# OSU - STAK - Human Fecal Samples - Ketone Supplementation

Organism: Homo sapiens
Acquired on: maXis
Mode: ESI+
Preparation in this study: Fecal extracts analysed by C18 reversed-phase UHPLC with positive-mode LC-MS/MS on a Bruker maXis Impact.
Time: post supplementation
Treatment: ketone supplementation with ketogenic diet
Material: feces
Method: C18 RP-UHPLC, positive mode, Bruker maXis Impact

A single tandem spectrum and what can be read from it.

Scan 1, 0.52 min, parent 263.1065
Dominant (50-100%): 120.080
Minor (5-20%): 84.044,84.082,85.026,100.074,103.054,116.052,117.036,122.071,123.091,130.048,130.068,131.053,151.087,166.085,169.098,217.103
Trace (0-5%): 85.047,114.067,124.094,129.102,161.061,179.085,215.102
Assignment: Ranked ion formulas (unconfirmed): C10H19N2O4S+ (56% of fragment height). If right, neutral C10H18N2O4S, [M+H]+. Under C10H19N2O4S+: peaks explained: 215.102 C9H15N2O4+, 179.085 C6H15N2O2S+, 151.087 C8H11N2O+, 131.053 C6H11OS+, 130.068 C6H12NS+, 129.102 C6H13N2O+, 123.091 C7H11N2+, 120.080 C8H10N+, 117.036 C5H9OS+, 116.052 C5H10NS+, 103.054 C8H7+, 84.044 C4H6NO+.
